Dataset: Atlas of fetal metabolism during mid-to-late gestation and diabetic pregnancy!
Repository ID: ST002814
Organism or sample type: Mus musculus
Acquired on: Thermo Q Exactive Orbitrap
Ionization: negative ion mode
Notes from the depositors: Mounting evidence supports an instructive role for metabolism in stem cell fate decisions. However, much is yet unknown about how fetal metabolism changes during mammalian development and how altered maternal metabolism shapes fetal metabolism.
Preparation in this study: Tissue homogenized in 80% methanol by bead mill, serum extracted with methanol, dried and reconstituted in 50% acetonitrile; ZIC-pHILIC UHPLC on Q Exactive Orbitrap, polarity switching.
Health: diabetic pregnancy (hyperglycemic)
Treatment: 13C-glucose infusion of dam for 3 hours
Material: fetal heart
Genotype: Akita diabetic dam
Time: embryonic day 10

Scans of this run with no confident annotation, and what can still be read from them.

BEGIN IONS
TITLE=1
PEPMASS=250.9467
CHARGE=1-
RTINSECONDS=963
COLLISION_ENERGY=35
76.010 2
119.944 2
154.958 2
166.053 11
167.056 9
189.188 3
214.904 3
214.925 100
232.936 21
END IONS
Likely inorganic or metal-containing ion.

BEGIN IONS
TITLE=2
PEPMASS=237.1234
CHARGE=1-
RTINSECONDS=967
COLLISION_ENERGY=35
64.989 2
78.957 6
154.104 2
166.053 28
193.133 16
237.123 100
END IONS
Ion formula probably C12H17N2O3-. A better scan would help confirm this.

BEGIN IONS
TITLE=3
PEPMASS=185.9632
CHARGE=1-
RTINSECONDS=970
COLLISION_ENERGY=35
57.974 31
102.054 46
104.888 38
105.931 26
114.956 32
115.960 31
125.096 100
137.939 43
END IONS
Likely inorganic or metal-containing ion. A better scan would help confirm this.

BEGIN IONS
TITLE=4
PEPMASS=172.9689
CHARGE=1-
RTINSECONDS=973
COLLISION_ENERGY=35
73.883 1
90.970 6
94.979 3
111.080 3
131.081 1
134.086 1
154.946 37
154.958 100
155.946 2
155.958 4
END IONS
Likely inorganic or metal-containing ion.

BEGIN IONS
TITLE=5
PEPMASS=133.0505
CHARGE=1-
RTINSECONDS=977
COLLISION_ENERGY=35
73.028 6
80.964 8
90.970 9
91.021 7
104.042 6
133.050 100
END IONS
Ion formula probably C5H9O4-.

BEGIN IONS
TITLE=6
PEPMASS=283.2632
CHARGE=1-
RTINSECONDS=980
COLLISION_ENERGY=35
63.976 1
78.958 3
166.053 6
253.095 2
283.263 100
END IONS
The ion is C18H35O2-.

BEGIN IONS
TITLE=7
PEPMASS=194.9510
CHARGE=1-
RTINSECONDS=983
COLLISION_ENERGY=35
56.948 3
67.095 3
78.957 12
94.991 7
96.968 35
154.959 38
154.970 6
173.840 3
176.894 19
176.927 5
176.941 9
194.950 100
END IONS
Likely inorganic or metal-containing ion. The spectrum may be mixed.

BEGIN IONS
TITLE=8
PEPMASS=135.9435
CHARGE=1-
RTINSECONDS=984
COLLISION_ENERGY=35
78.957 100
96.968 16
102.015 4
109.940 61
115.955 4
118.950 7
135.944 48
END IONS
Likely inorganic or metal-containing ion.
